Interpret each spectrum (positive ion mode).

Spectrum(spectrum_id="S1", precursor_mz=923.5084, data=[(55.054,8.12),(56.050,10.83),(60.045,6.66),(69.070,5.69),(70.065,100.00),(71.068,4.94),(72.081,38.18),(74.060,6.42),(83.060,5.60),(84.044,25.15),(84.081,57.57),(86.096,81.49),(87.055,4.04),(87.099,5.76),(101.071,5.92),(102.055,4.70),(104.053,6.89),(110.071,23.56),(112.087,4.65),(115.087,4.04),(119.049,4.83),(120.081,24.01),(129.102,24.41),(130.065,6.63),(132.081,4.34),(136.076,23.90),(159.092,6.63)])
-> Fragments with one fitting formula: 159.092 C10H11N2+, 136.076 C8H10NO+, 130.065 C9H8N+, 129.102 C6H13N2O+, 120.081 C8H10N+, 110.071 C5H8N3+, 101.071 C4H9N2O+, 86.096 C5H12N+, 84.081 C5H10N+, 84.044 C4H6NO+, 83.060 C4H7N2+, 74.060 C3H8NO+, 72.081 C4H10N+, 70.065 C4H8N+, 69.070 C5H9+, 60.045 C2H6NO+, 56.050 C3H6N+, 55.054 C4H7+. RT 5.5 min.

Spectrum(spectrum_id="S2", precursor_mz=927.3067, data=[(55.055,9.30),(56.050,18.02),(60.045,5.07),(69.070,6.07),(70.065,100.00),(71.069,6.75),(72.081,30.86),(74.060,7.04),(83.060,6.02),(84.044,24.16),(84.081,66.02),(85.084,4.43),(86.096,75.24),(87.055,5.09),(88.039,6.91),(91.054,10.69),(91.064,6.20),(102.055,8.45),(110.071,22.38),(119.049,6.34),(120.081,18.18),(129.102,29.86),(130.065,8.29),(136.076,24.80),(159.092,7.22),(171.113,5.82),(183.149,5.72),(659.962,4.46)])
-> Fragments with one fitting formula: 159.092 C10H11N2+, 136.076 C8H10NO+, 130.065 C9H8N+, 129.102 C6H13N2O+, 120.081 C8H10N+, 110.071 C5H8N3+, 102.055 C4H8NO2+, 91.054 C7H7+, 88.039 C3H6NO2+, 87.055 C3H7N2O+, 86.096 C5H12N+, 84.081 C5H10N+, 84.044 C4H6NO+, 83.060 C4H7N2+, 74.060 C3H8NO+, 72.081 C4H10N+, 70.065 C4H8N+, 69.070 C5H9+, 60.045 C2H6NO+, 56.050 C3H6N+, 55.055 C4H7+. RT 5.5 min.

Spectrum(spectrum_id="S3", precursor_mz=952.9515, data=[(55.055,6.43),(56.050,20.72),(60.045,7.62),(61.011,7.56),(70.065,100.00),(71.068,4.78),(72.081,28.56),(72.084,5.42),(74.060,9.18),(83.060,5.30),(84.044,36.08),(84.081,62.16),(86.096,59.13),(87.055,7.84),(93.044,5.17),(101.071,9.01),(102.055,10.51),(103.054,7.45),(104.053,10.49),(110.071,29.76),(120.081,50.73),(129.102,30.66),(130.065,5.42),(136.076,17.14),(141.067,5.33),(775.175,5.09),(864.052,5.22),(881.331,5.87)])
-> Fragments with one fitting formula: 136.076 C8H10NO+, 130.065 C9H8N+, 129.102 C6H13N2O+, 120.081 C8H10N+, 110.071 C5H8N3+, 103.054 C8H7+, 102.055 C4H8NO2+, 101.071 C4H9N2O+, 93.044 C5H5N2+, 87.055 C3H7N2O+, 86.096 C5H12N+, 84.081 C5H10N+, 84.044 C4H6NO+, 83.060 C4H7N2+, 74.060 C3H8NO+, 72.081 C4H10N+, 70.065 C4H8N+, 60.045 C2H6NO+, 56.050 C3H6N+, 55.055 C4H7+. RT 5.4 min.

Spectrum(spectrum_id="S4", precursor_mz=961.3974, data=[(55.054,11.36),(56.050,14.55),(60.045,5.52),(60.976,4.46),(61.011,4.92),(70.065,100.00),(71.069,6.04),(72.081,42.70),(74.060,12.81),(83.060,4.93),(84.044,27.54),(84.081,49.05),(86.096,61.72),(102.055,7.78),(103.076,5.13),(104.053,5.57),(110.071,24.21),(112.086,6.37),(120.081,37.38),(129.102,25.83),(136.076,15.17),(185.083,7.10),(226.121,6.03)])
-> Fragments with one fitting formula: 136.076 C8H10NO+, 129.102 C6H13N2O+, 120.081 C8H10N+, 112.086 C5H10N3+, 110.071 C5H8N3+, 103.076 C5H11O2+, 102.055 C4H8NO2+, 86.096 C5H12N+, 84.081 C5H10N+, 84.044 C4H6NO+, 74.060 C3H8NO+, 72.081 C4H10N+, 70.065 C4H8N+, 60.045 C2H6NO+, 56.050 C3H6N+, 55.054 C4H7+. RT 5.4 min.

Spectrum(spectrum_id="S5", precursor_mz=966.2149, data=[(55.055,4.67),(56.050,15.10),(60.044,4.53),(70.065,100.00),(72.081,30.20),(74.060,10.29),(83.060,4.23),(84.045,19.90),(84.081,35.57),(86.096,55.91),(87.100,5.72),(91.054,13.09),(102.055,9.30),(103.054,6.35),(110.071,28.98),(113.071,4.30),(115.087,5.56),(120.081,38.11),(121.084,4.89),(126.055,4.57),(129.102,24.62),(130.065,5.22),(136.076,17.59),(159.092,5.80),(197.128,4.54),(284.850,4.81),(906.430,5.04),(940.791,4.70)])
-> Fragments with one fitting formula: 159.092 C10H11N2+, 136.076 C8H10NO+, 130.065 C9H8N+, 129.102 C6H13N2O+, 120.081 C8H10N+, 110.071 C5H8N3+, 103.054 C8H7+, 102.055 C4H8NO2+, 91.054 C7H7+, 86.096 C5H12N+, 84.081 C5H10N+, 84.045 C4H6NO+, 74.060 C3H8NO+, 72.081 C4H10N+, 70.065 C4H8N+, 56.050 C3H6N+. RT 5.4 min.

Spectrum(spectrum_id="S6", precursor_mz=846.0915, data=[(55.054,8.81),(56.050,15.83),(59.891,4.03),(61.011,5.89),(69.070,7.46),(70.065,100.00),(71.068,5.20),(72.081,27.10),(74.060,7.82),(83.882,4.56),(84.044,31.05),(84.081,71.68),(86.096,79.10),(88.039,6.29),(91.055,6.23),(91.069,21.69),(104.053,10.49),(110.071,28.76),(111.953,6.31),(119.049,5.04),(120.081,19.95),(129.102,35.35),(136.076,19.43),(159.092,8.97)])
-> Fragments with one fitting formula: 159.092 C10H11N2+, 136.076 C8H10NO+, 129.102 C6H13N2O+, 120.081 C8H10N+, 110.071 C5H8N3+, 91.055 C7H7+, 88.039 C3H6NO2+, 86.096 C5H12N+, 84.081 C5H10N+, 84.044 C4H6NO+, 74.060 C3H8NO+, 72.081 C4H10N+, 70.065 C4H8N+, 69.070 C5H9+, 56.050 C3H6N+, 55.054 C4H7+. RT 5.5 min.

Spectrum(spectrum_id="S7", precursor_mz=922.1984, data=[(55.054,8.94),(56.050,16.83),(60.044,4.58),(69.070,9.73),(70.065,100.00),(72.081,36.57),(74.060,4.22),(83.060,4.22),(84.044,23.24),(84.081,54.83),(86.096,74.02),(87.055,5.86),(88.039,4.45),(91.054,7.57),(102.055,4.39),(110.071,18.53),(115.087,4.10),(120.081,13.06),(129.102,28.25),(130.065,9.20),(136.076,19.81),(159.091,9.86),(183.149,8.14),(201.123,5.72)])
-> Fragments with one fitting formula: 159.091 C10H11N2+, 136.076 C8H10NO+, 130.065 C9H8N+, 129.102 C6H13N2O+, 120.081 C8H10N+, 110.071 C5H8N3+, 91.054 C7H7+, 87.055 C3H7N2O+, 86.096 C5H12N+, 84.081 C5H10N+, 84.044 C4H6NO+, 72.081 C4H10N+, 70.065 C4H8N+, 69.070 C5H9+, 56.050 C3H6N+, 55.054 C4H7+. RT 5.5 min.

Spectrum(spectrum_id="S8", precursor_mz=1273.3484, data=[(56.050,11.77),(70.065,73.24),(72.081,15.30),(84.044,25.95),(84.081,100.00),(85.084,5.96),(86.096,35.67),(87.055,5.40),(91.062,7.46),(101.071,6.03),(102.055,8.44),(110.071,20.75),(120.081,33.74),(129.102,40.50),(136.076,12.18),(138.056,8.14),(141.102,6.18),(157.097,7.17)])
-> Fragments with one fitting formula: 157.097 C7H13N2O2+, 141.102 C7H13N2O+, 136.076 C8H10NO+, 129.102 C6H13N2O+, 120.081 C8H10N+, 110.071 C5H8N3+, 102.055 C4H8NO2+, 101.071 C4H9N2O+, 87.055 C3H7N2O+, 86.096 C5H12N+, 84.081 C5H10N+, 84.044 C4H6NO+, 72.081 C4H10N+, 70.065 C4H8N+, 56.050 C3H6N+. RT 5.4 min.

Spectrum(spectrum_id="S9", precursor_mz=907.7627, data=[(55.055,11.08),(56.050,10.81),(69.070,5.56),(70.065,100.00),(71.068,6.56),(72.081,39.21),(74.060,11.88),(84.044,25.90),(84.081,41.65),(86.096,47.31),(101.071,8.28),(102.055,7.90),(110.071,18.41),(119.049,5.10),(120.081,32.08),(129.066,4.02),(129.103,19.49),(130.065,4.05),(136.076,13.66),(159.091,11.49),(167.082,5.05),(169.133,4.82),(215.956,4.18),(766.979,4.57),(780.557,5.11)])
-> Fragments with one fitting formula: 167.082 C8H11N2O2+, 159.091 C10H11N2+, 136.076 C8H10NO+, 129.103 C6H13N2O+, 120.081 C8H10N+, 110.071 C5H8N3+, 102.055 C4H8NO2+, 101.071 C4H9N2O+, 86.096 C5H12N+, 84.081 C5H10N+, 84.044 C4H6NO+, 74.060 C3H8NO+, 72.081 C4H10N+, 70.065 C4H8N+, 69.070 C5H9+, 56.050 C3H6N+, 55.055 C4H7+. RT 5.4 min.

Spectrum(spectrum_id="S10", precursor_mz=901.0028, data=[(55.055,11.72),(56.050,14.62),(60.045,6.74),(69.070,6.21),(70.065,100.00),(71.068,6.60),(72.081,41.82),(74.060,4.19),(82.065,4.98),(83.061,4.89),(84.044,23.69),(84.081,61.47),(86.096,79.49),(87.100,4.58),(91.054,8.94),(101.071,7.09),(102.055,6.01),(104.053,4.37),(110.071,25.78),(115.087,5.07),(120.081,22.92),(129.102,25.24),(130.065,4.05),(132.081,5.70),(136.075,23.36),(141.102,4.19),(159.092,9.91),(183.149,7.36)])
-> Fragments with one fitting formula: 159.092 C10H11N2+, 136.075 C8H10NO+, 132.081 C9H10N+, 129.102 C6H13N2O+, 120.081 C8H10N+, 115.087 C5H11N2O+, 110.071 C5H8N3+, 102.055 C4H8NO2+, 101.071 C4H9N2O+, 91.054 C7H7+, 86.096 C5H12N+, 84.081 C5H10N+, 84.044 C4H6NO+, 72.081 C4H10N+, 70.065 C4H8N+, 69.070 C5H9+, 60.045 C2H6NO+, 56.050 C3H6N+, 55.055 C4H7+. RT 5.5 min.

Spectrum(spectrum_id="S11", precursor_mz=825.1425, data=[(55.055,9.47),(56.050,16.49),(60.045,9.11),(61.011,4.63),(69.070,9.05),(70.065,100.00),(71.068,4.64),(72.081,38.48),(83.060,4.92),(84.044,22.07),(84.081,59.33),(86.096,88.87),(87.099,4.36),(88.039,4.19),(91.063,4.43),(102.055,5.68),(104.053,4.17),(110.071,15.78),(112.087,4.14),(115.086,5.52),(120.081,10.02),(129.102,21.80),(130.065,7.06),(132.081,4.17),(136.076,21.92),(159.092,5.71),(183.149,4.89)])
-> Fragments with one fitting formula: 159.092 C10H11N2+, 136.076 C8H10NO+, 130.065 C9H8N+, 129.102 C6H13N2O+, 120.081 C8H10N+, 115.086 C5H11N2O+, 110.071 C5H8N3+, 102.055 C4H8NO2+, 86.096 C5H12N+, 84.081 C5H10N+, 84.044 C4H6NO+, 72.081 C4H10N+, 70.065 C4H8N+, 69.070 C5H9+, 60.045 C2H6NO+, 56.050 C3H6N+, 55.055 C4H7+. RT 5.5 min.

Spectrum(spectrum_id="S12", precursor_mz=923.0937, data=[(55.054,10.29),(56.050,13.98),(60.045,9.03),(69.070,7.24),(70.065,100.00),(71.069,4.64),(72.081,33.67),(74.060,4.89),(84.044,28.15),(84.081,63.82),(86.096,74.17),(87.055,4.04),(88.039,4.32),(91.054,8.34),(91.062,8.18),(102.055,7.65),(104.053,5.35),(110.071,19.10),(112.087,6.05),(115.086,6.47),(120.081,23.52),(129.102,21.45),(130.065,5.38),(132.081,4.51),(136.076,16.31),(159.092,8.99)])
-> Fragments with one fitting formula: 159.092 C10H11N2+, 136.076 C8H10NO+, 130.065 C9H8N+, 129.102 C6H13N2O+, 120.081 C8H10N+, 115.086 C5H11N2O+, 112.087 C5H10N3+, 110.071 C5H8N3+, 102.055 C4H8NO2+, 91.054 C7H7+, 86.096 C5H12N+, 84.081 C5H10N+, 84.044 C4H6NO+, 72.081 C4H10N+, 70.065 C4H8N+, 69.070 C5H9+, 60.045 C2H6NO+, 56.050 C3H6N+, 55.054 C4H7+. RT 5.5 min.

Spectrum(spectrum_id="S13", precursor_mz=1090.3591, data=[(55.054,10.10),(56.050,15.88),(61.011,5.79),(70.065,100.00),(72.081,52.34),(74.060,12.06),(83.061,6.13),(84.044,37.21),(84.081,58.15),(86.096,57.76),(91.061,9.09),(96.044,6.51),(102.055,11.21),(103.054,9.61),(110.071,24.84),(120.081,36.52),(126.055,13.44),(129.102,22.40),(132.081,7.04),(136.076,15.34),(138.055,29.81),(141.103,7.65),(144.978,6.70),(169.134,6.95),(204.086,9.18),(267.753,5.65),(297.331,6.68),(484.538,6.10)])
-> Fragments with one fitting formula: 138.055 C7H8NO2+, 136.076 C8H10NO+, 132.081 C9H10N+, 129.102 C6H13N2O+, 126.055 C6H8NO2+, 120.081 C8H10N+, 110.071 C5H8N3+, 103.054 C8H7+, 102.055 C4H8NO2+, 96.044 C5H6NO+, 86.096 C5H12N+, 84.081 C5H10N+, 84.044 C4H6NO+, 83.061 C4H7N2+, 74.060 C3H8NO+, 72.081 C4H10N+, 70.065 C4H8N+, 56.050 C3H6N+, 55.054 C4H7+. RT 5.4 min.

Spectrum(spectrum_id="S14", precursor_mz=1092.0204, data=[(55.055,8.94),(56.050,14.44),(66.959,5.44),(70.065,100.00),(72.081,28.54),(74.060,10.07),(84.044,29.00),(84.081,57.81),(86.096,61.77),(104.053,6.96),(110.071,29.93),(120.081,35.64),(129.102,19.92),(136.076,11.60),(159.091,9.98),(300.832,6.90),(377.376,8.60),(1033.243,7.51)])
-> Fragments with one fitting formula: 159.091 C10H11N2+, 136.076 C8H10NO+, 129.102 C6H13N2O+, 120.081 C8H10N+, 110.071 C5H8N3+, 86.096 C5H12N+, 84.081 C5H10N+, 84.044 C4H6NO+, 74.060 C3H8NO+, 72.081 C4H10N+, 70.065 C4H8N+, 56.050 C3H6N+, 55.055 C4H7+. RT 5.5 min.

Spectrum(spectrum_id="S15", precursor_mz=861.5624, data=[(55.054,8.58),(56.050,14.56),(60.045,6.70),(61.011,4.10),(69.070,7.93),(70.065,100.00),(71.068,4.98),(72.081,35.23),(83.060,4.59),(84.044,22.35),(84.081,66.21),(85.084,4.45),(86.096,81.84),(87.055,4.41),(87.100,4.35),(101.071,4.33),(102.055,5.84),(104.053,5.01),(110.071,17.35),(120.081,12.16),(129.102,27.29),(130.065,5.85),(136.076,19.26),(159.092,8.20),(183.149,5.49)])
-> Fragments with one fitting formula: 159.092 C10H11N2+, 136.076 C8H10NO+, 130.065 C9H8N+, 129.102 C6H13N2O+, 120.081 C8H10N+, 110.071 C5H8N3+, 102.055 C4H8NO2+, 86.096 C5H12N+, 84.081 C5H10N+, 84.044 C4H6NO+, 72.081 C4H10N+, 70.065 C4H8N+, 69.070 C5H9+, 60.045 C2H6NO+, 56.050 C3H6N+, 55.054 C4H7+. RT 5.5 min.

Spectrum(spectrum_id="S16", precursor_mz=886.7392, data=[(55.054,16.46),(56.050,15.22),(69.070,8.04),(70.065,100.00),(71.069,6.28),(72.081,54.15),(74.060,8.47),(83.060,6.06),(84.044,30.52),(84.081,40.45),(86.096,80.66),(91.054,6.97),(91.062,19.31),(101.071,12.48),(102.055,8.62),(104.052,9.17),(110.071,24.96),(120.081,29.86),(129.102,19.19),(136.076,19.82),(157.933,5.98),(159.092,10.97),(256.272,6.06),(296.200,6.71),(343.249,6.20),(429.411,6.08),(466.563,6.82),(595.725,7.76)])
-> Fragments with one fitting formula: 159.092 C10H11N2+, 136.076 C8H10NO+, 129.102 C6H13N2O+, 120.081 C8H10N+, 110.071 C5H8N3+, 102.055 C4H8NO2+, 101.071 C4H9N2O+, 91.054 C7H7+, 86.096 C5H12N+, 84.081 C5H10N+, 84.044 C4H6NO+, 83.060 C4H7N2+, 74.060 C3H8NO+, 72.081 C4H10N+, 70.065 C4H8N+, 69.070 C5H9+, 56.050 C3H6N+, 55.054 C4H7+. RT 5.5 min.

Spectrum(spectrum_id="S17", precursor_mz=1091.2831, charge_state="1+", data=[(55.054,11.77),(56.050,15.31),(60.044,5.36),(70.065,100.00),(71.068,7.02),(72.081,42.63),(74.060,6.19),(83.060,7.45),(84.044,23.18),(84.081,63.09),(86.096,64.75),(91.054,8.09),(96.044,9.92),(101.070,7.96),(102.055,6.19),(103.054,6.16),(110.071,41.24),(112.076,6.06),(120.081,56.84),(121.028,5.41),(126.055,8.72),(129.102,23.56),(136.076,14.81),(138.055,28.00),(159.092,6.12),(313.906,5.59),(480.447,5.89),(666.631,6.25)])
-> Fragments with one fitting formula: 159.092 C10H11N2+, 138.055 C7H8NO2+, 136.076 C8H10NO+, 129.102 C6H13N2O+, 126.055 C6H8NO2+, 120.081 C8H10N+, 112.076 C6H10NO+, 110.071 C5H8N3+, 103.054 C8H7+, 102.055 C4H8NO2+, 101.070 C4H9N2O+, 96.044 C5H6NO+, 91.054 C7H7+, 86.096 C5H12N+, 84.081 C5H10N+, 84.044 C4H6NO+, 83.060 C4H7N2+, 74.060 C3H8NO+, 72.081 C4H10N+, 70.065 C4H8N+, 60.044 C2H6NO+, 56.050 C3H6N+, 55.054 C4H7+. RT 5.4 min.

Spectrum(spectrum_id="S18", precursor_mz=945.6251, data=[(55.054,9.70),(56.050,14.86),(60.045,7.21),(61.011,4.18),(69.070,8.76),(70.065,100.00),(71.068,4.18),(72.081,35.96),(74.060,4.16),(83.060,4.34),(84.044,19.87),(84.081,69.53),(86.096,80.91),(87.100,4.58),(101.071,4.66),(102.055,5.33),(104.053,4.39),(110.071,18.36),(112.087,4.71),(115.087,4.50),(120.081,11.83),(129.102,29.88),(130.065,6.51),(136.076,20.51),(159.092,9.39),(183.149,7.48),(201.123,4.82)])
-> Fragments with one fitting formula: 159.092 C10H11N2+, 136.076 C8H10NO+, 130.065 C9H8N+, 129.102 C6H13N2O+, 120.081 C8H10N+, 110.071 C5H8N3+, 102.055 C4H8NO2+, 86.096 C5H12N+, 84.081 C5H10N+, 84.044 C4H6NO+, 72.081 C4H10N+, 70.065 C4H8N+, 69.070 C5H9+, 60.045 C2H6NO+, 56.050 C3H6N+, 55.054 C4H7+. RT 5.5 min.

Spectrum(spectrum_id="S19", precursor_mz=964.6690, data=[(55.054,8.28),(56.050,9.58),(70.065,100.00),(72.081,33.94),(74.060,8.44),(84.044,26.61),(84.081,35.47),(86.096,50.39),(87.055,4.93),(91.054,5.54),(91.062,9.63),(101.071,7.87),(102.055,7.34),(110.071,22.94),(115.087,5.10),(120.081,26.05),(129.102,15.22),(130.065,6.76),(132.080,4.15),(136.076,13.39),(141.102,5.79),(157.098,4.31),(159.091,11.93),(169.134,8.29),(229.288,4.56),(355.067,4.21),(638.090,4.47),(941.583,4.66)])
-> Fragments with one fitting formula: 169.134 C9H17N2O+, 159.091 C10H11N2+, 141.102 C7H13N2O+, 136.076 C8H10NO+, 130.065 C9H8N+, 129.102 C6H13N2O+, 120.081 C8H10N+, 110.071 C5H8N3+, 102.055 C4H8NO2+, 101.071 C4H9N2O+, 91.054 C7H7+, 86.096 C5H12N+, 84.081 C5H10N+, 84.044 C4H6NO+, 74.060 C3H8NO+, 72.081 C4H10N+, 70.065 C4H8N+, 56.050 C3H6N+, 55.054 C4H7+. RT 5.4 min.

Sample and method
Organism or sample type: Mus musculus
Mass spectrometer: Q Exactive
Preparation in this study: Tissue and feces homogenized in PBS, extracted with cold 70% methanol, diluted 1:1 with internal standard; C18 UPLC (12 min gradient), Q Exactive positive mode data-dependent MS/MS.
This injection: material: kidney; extract: 70% methanol; genotype: Baat knockout
Project: BAAT knockout mouse metabolome
